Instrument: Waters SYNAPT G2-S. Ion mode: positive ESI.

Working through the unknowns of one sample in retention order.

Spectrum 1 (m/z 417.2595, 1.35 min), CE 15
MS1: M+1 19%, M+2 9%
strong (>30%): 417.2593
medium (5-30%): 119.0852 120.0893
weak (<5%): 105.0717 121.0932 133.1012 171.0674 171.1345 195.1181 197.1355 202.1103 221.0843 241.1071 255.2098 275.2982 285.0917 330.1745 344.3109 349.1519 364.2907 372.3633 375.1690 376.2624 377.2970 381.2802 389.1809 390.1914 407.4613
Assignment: Low-mass fragments fit 133.1012 C10H13+, 119.0852 C9H11+.

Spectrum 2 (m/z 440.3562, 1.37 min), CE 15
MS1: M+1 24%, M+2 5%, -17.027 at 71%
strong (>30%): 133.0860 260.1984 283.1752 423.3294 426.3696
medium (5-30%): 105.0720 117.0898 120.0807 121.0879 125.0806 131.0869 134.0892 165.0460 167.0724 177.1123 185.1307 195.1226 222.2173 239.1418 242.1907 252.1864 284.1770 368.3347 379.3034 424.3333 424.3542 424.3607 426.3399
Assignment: C22H50NO7+; most likely C22H46O7 as [M+NH4]+. No structure assigned.
Chance of each structure for C22H46O7 [M+NH4]+: CCCCCCCCCCOCCOCCOCCOCCOCCOCCO 0.43; CCCCCCC(CCC)OCCOCCOCCOCCOCCOCCO 0.07; something else 0.50
Peak formulas, by exact mass: 131.0869 C10H11+; 133.0860 C6H13O3+; 177.1123 C8H17O4+; 195.1226 C8H19O5+; 242.1907 C17H24N+; 283.1752 C12H27O7+; 379.3034 C20H43O6+; 423.3294 C22H47O7+

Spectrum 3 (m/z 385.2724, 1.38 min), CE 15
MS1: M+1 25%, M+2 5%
strong (>30%): 105.0714 107.0863 109.1024 117.0712 119.0857 129.0692 130.0795 131.0876 142.0751 143.0863 144.0915 145.1008 157.1008 159.1154 169.1011 199.1494 223.1520 385.2701
medium (5-30%): 115.0543 127.0528 128.0618 133.1006 144.0809 154.0760 175.0155 185.1316 229.2016 367.3292
Assignment: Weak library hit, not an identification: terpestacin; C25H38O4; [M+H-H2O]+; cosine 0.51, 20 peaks. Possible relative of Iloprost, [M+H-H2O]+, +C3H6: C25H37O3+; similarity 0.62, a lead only. Low-mass fragments fit 169.1011 C13H13+, 144.0809 C10H10N+, 143.0863 C11H11+, 119.0857 C9H11+, 117.0712 C9H9+, 115.0543 C9H7+, 109.1024 C8H13+, 107.0863 C8H11+.

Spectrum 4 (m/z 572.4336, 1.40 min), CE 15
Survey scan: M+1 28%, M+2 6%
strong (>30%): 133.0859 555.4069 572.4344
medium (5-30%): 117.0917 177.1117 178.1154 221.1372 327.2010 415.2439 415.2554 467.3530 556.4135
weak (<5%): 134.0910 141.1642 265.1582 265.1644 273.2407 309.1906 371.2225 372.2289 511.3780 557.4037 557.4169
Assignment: Ion formula C28H62NO10+; adduct and structure open.

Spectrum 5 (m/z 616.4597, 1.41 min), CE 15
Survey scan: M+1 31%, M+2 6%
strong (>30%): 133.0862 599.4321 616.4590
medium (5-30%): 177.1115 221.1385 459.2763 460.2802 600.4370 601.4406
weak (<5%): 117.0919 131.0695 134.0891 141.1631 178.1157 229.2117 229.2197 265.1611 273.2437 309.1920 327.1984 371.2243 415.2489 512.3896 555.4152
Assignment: C30H66NO11+; most likely C30H62O11 as [M+NH4]+. No structure assigned.

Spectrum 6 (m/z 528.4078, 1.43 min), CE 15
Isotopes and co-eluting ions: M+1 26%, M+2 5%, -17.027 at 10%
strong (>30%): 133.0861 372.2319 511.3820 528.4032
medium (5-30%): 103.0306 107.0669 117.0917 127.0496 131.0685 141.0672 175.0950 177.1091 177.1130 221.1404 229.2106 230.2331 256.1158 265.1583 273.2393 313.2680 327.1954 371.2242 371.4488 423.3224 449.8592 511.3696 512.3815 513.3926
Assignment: [M+NH4]+ of C26H54O9; probably CCCCCCCCCCOCCOCCOCCOCCOCCOCCOCCOCCO or a near isomer.
Chance of each structure for C26H54O9 [M+NH4]+: CCCCCCCCCCOCCOCCOCCOCCOCCOCCOCCOCCO 0.71; something else 0.29
Peak formulas, by exact mass: 117.0917 C6H13O2+; 133.0861 C6H13O3+; 177.1130 C8H17O4+; 511.3820 C26H55O9+; 512.3815 C25H54NO9+

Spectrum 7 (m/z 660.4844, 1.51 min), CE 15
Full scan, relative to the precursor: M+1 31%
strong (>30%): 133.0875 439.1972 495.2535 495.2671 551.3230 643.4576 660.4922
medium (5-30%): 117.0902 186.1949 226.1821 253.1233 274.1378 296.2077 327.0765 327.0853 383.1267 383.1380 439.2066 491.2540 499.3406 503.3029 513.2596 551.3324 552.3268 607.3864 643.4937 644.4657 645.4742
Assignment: Ion formula C32H70NO12+; adduct and structure open. This scan alone may not settle the call.

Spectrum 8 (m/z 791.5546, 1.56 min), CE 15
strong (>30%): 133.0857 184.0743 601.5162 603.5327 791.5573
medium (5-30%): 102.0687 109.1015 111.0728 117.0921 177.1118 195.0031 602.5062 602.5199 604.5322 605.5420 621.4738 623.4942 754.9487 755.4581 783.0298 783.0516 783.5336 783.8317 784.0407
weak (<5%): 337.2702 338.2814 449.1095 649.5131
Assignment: Low-mass fragments fit 117.0921 C6H13O2+, 109.1015 C8H13+. The spectrum may be mixed.

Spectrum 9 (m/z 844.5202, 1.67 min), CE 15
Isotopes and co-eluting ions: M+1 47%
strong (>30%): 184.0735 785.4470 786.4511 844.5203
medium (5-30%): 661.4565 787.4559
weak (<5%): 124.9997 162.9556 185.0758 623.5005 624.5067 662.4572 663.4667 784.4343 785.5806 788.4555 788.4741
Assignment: Best ion formula, uncertain: C46H80KNO8P+. Another ion of the same compound would help confirm this.
Peak formulas, by exact mass: 786.4511 C42H70KNO8P+; 787.4559 C42H71KNO8P+•; 844.5203 C46H80KNO8P+ precursor

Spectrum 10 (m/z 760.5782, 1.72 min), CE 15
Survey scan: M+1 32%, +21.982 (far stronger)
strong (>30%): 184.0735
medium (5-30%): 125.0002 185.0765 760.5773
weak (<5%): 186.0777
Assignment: C42H83NO8P+; most likely C42H82NO8P as [M+H]+. No structure assigned. Class: Glycerophospholipids. This scan alone may not settle the call.
Peak formulas, by exact mass: 125.0002 C2H6O4P+; 184.0735 C5H15NO4P+

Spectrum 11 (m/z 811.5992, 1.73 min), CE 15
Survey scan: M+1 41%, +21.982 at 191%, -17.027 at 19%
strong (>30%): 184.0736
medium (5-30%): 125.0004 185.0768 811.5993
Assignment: [M+H]+ of PC 38:4, C46H84NO8P. The selected precursor is its M+1 isotope peak.

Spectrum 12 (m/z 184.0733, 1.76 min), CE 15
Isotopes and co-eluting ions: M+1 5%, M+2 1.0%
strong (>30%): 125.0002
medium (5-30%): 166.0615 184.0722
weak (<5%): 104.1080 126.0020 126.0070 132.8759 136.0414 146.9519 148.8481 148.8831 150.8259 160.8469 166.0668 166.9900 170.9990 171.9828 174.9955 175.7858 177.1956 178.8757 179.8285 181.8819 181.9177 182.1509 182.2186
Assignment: Best ion formula, uncertain: C5H15NO4P+. This scan alone may not settle the call.
Chance of each structure for C5H14NO4P [M+H]+: Phosphocholine, C[N+](C)(C)CCOP(=O)([O-])O 0.17; something else 0.83
Peak formulas, by exact mass: 104.1080 C5H14NO+; 125.0002 C2H6O4P+; 184.0722 C5H15NO4P+ precursor

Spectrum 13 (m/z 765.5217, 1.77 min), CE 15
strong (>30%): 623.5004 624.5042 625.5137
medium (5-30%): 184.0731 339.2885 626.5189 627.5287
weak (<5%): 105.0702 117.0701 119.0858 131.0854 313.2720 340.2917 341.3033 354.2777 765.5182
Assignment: Ion formula C43H75NO8P+; adduct and structure open. Class: Glycerophospholipids. The selected precursor is its M+1 isotope peak.

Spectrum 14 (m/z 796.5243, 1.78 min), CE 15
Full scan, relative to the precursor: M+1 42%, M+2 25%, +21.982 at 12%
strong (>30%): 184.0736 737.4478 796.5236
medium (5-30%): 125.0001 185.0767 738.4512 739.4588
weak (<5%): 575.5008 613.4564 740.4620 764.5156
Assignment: Probably PC 34:2, C42H80NO8P, as [M+K]+. Another ion of the same compound would help confirm this.
Peak formulas, by exact mass: 737.4478 C39H71KO8P+; 739.4588 C38H71KNO8P+•; 796.5236 C42H80KNO8P+ precursor

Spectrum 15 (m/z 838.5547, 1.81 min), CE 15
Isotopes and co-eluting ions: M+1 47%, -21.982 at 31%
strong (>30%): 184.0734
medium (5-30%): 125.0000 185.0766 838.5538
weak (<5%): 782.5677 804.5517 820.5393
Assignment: C46H81NO10P+; most likely C46H80NO10P as [M+H]+. No structure assigned.
Peak formulas, by exact mass: 125.0000 C2H6O4P+; 184.0734 C5H15NO4P+; 838.5538 C46H81NO10P+ precursor
